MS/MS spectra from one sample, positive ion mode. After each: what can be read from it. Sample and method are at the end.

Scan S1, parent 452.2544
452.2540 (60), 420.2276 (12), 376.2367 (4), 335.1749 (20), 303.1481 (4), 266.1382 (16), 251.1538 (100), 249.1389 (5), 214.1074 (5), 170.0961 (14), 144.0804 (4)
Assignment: C26H34N3O4+; most likely C26H33N3O4 as [M+H]+. No structure assigned. Eluted at 5.7 min.
Peaks: 452.2540 precursor; 420.2276 C25H30N3O3+; 335.1749 C21H23N2O2+; 303.1481 C20H19N2O+; 266.1382 C14H20NO4+; 251.1538 C17H19N2+; 249.1389 C17H17N2+; 214.1074 C10H16NO4+; 170.0961 C12H12N+

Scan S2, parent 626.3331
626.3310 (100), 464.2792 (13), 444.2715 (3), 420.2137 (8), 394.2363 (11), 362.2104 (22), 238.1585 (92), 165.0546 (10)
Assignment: Neutral losses: C6H10O5 to 464.2792. Ranked ion formulas (unconfirmed): C35H48NO9+ (score 0.44, explains 87%). Eluted at 5.8 min.

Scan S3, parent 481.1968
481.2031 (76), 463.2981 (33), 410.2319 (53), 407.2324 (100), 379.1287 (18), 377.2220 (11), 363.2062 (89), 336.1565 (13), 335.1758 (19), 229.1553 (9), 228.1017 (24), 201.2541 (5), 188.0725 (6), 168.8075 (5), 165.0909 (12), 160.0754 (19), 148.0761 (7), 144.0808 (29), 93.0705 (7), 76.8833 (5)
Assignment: Low-mass fragments fit 144.0808 C10H10N+, 93.0705 C7H9+. Eluted at 5.7 min.

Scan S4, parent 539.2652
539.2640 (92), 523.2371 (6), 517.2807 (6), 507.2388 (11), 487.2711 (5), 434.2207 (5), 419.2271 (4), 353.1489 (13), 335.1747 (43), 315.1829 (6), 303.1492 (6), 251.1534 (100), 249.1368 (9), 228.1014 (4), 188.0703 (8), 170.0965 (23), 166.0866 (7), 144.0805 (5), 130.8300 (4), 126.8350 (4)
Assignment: C32H35N4O4+; most likely C32H34N4O4 as [M+H]+. No structure assigned. Eluted at 6.0 min.
Chance of each structure for C32H34N4O4 [M+H]+: CC=C1CN2CCc3c([nH]c4ccccc34)C2CC1C(C(=O)OC)C1NC(C(=O)O)Cc2c1[nH]c1ccccc21 (in silico), p=0.15; not listed, p=0.85
Peaks: 539.2640 precursor; 523.2371 C31H31N4O4+; 507.2388 C31H31N4O3+; 353.1489 C20H21N2O4+; 335.1747 C21H23N2O2+; 315.1829 C17H23N4O2+; 303.1492 C20H19N2O+; 251.1534 C17H19N2+; 228.1014 C14H14NO2+; 188.0703 C11H10NO2+; 170.0965 C12H12N+; 166.0866 C9H12NO2+; 144.0805 C10H10N+

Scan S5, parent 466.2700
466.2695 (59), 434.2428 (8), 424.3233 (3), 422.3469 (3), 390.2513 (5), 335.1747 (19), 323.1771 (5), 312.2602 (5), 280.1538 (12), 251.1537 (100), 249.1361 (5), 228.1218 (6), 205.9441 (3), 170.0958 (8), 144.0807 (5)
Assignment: C27H36N3O4+; most likely C27H35N3O4 as [M+H]+. No structure assigned. Eluted at 6.0 min.
Peaks: 466.2695 precursor; 434.2428 C26H32N3O3+; 335.1747 C21H23N2O2+; 323.1771 C20H23N2O2+; 280.1538 C15H22NO4+; 251.1537 C17H19N2+; 170.0958 C12H12N+; 144.0807 C10H10N+

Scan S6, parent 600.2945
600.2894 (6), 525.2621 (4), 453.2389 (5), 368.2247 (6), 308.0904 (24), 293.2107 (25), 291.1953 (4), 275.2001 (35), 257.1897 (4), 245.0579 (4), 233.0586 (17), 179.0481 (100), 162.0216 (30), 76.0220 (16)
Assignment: Tentative composition C28H46N3O9S+. Eluted at 5.8 min.
Chance of each structure for C28H45N3O9S [M+H]+: CCC=CCC=CC(CC(=O)CCCCCCCC(=O)O)SCC(NC(=O)CCC(N)C(=O)O)C(=O)NCC(=O)O (in silico), p=0.13; not listed, p=0.87
Peaks: 600.2894 precursor; 453.2389 C26H33N2O5+; 368.2247 C20H34NO3S+; 308.0904 C10H18N3O6S+; 293.2107 C18H29O3+; 275.2001 C18H27O2+; 179.0481 C5H11N2O3S+; 162.0216 C5H8NO3S+; 76.0220 C2H6NS+

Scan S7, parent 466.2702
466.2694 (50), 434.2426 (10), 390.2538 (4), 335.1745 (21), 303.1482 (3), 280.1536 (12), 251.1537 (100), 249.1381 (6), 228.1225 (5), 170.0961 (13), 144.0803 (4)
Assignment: C27H36N3O4+; most likely C27H35N3O4 as [M+H]+. No structure assigned. Eluted at 5.9 min.
Peaks: 466.2694 precursor; 434.2426 C26H32N3O3+; 335.1745 C21H23N2O2+; 280.1536 C15H22NO4+; 251.1537 C17H19N2+; 249.1381 C17H17N2+; 228.1225 C11H18NO4+; 170.0961 C12H12N+

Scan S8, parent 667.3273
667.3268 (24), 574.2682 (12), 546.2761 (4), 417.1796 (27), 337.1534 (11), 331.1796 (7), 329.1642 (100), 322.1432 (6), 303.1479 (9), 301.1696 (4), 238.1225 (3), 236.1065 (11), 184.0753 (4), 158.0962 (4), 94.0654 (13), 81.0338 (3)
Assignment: Tentative composition C32H52NaO13+. A better scan would help confirm this. Much of the strong signal is not assigned to this ion. Eluted at 6.0 min.

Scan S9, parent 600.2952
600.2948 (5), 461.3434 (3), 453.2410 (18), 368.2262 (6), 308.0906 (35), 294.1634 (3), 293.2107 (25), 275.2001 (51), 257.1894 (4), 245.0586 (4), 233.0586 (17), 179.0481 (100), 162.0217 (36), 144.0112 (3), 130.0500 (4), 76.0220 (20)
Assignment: Tentative composition C28H46N3O9S+. Eluted at 5.9 min.
Peaks: 600.2948 precursor; 368.2262 C20H34NO3S+; 293.2107 C18H29O3+; 275.2001 C18H27O2+; 257.1894 C18H25O+; 162.0217 C5H8NO3S+; 76.0220 C2H6NS+

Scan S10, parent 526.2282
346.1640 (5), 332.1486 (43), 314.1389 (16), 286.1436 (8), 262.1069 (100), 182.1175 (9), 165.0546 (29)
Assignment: C25H36NO11+; most likely C25H35NO11 as [M+H]+. No structure assigned. Class: Prenol lipids. Eluted at 5.8 min.
Peaks: 346.1640 C19H24NO5+; 332.1486 C18H22NO5+; 314.1389 C18H20NO4+; 286.1436 C17H20NO3+; 262.1069 C14H16NO4+; 182.1175 C10H16NO2+; 165.0546 C9H9O3+

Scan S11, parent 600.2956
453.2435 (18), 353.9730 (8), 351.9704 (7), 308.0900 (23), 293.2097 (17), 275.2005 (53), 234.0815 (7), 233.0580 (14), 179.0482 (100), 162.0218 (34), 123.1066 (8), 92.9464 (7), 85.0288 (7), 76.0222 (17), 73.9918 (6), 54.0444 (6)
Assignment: Tentative composition C28H46N3O9S+. Eluted at 5.9 min.
Peaks: 453.2435 C23H37N2O5S+; 293.2097 C16H27N3O2+•; 275.2005 C18H27O2+; 179.0482 C5H11N2O3S+; 162.0218 C5H8NO3S+; 85.0288 C4H5O2+; 76.0222 C2H6NS+

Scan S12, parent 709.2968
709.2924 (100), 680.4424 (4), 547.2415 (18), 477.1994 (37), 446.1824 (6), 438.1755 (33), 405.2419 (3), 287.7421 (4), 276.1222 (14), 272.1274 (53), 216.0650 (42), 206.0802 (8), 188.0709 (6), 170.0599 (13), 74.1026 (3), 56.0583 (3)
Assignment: Ranked ion formulas (unconfirmed): C37H45N2O12+ (score 0.10, explains 82%). Eluted at 5.7 min.

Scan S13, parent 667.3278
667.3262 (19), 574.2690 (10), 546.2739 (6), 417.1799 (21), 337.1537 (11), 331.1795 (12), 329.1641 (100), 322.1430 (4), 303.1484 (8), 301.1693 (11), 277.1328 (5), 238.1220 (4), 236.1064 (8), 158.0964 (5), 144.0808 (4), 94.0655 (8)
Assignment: Tentative composition C32H52NaO13+. A better scan would help confirm this. Much of the strong signal is not assigned to this ion. Eluted at 6.0 min.

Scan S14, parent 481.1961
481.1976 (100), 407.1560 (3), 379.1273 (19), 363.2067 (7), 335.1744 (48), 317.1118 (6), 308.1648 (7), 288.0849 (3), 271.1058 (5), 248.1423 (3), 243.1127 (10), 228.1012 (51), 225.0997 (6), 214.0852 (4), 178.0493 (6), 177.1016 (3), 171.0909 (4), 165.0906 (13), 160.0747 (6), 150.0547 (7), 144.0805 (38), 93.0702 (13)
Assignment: Low-mass fragments fit 144.0805 C10H10N+, 93.0702 C7H9+. Eluted at 5.7 min.

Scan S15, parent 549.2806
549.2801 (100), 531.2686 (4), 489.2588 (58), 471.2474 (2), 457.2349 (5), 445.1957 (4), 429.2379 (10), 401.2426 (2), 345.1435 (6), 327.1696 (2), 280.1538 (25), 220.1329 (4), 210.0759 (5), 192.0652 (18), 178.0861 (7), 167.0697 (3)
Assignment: Neutral losses: C2H4O2 to 489.2588. Ranked ion formulas (unconfirmed): C28H41N2O9+ (score 0.63, explains 97%). The first would be C28H40N2O9 as [M+H]+. Assuming C28H41N2O9+: assigned ions: 531.2686 C28H39N2O8+, 489.2588 C26H37N2O7+, 457.2349 C25H33N2O6+, 445.1957 C23H29N2O7+, 429.2379 C24H33N2O5+, 345.1435 C18H21N2O5+, 280.1538 C15H22NO4+, 220.1329 C13H18NO2+, 210.0759 C10H12NO4+, 192.0652 C10H10NO3+, 178.0861 C10H12NO2+, 167.0697 C9H11O3+. Eluted at 5.9 min.

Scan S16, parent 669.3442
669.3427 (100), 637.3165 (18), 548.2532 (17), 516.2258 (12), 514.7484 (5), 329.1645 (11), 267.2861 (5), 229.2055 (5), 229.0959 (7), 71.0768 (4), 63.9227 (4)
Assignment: Tentative composition C32H54NaO13+. A better scan would help confirm this. Eluted at 5.8 min.

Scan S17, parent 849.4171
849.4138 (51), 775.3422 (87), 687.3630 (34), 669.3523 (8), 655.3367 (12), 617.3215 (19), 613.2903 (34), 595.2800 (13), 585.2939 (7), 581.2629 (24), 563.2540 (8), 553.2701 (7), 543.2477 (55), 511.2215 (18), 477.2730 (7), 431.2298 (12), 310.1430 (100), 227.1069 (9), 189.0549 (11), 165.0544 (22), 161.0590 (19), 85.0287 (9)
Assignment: Neutral losses: C6H10O5 to 687.3630. Low-mass fragments fit 85.0287 C4H5O2+. Eluted at 5.7 min.

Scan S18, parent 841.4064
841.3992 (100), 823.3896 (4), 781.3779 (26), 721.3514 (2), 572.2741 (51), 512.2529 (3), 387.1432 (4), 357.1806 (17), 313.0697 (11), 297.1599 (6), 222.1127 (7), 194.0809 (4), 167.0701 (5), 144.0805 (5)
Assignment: Tentatively CCC(=O)C(O)C1CN(C=O)CCc2c([nH]c3ccccc23)C(C(=O)OC)(c2cc3c(cc2OC)N(C)C2C(O)(C(=O)OC)C(OC(C)=O)C4(CC)C=CCN5CCC32C54)C1 or a related isomer (C46H56N4O11, [M+H]+). Eluted at 5.8 min.
Chance of each structure for C46H56N4O11 [M+H]+: CCC(=O)C(O)C1CN(C=O)CCc2c([nH]c3ccccc23)C(C(=O)OC)(c2cc3c(cc2OC)N(C)C2C(O)(C(=O)OC)C(OC(C)=O)C4(CC)C=CCN5CCC32C54)C1, p=0.33; CCC1(O)CC2CC(C(=O)OC)(c3cc4c(cc3OC)N(C=O)C3C(O)(C(=O)OC)C(OC(C)=O)C5(CC)C=CCN6CCC43C65)c3[nH]c4ccccc4c3CC[N+]([O-])(C2)C1, p=0.05; CCC1(O)CN2CCc3c([nH]c4ccccc34)C(C(=O)OC)(c3cc4c(cc3OC)N(C=O)C3C(O)(C(=O)OC)C(OC(C)=O)C5(CC)C=CCN6CCC43C65)CC(C2)C1O, p=0.04; CCC(O)CC1CN(C=O)CCc2c([nH]c3ccccc23)C(C(=O)OC)(c2cc3c(cc2OC)N(C=O)C2C(O)(C(=O)OC)C(OC(C)=O)C4(CC)C=CCN5CCC32C54)C1, p=0.03; not listed, p=0.55
Peaks: 841.3992 precursor; 823.3896 C46H55N4O10+; 781.3779 C44H53N4O9+; 572.2741 C33H38N3O6+; 512.2529 C31H34N3O4+; 387.1432 C21H23O7+; 357.1806 C20H25N2O4+; 297.1599 C18H21N2O2+; 222.1127 C12H16NO3+; 194.0809 C10H12NO3+; 167.0701 C9H11O3+; 144.0805 C10H10N+

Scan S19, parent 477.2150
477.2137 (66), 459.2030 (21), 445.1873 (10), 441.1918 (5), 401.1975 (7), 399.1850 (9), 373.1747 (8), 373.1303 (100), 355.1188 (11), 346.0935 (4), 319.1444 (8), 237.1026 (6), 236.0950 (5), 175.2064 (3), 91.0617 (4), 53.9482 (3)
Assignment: Ranked ion formulas (unconfirmed): C23H30FN4O6+ (score 0.11, explains 88%). Eluted at 5.9 min.

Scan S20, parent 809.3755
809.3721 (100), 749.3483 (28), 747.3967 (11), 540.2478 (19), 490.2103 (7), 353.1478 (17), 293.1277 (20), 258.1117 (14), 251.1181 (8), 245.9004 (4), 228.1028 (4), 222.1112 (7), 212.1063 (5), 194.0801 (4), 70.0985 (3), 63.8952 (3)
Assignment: C45H53N4O10+; most likely C45H52N4O10 as [M+H]+. No structure assigned. Eluted at 6.0 min.
Peaks: 809.3721 precursor; 540.2478 C32H34N3O5+; 490.2103 C28H30N2O6+•; 353.1478 C17H23NO7+•; 293.1277 C18H17N2O2+; 251.1181 C16H15N2O+; 228.1028 C14H14NO2+; 222.1112 C10H14N4O2+•; 212.1063 C14H14NO+; 194.0801 C8H10N4O2+•

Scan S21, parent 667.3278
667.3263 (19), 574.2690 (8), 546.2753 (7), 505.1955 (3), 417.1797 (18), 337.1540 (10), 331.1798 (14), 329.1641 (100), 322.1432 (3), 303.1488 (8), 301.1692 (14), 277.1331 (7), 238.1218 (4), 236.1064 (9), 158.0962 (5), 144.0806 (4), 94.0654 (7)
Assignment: Tentative composition C32H52NaO13+. A better scan would help confirm this. Much of the strong signal is not assigned to this ion. Eluted at 5.9 min.

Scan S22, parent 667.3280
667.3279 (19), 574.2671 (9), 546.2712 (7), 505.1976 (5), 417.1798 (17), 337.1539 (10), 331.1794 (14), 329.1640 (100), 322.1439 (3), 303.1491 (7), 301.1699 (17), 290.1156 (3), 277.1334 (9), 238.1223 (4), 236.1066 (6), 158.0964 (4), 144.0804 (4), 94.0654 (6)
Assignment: Tentative composition C32H52NaO13+. A better scan would help confirm this. Much of the strong signal is not assigned to this ion. Eluted at 5.9 min.

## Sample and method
Source: Catharanthus roseus
Acquired on: Orbitrap Fusion
Run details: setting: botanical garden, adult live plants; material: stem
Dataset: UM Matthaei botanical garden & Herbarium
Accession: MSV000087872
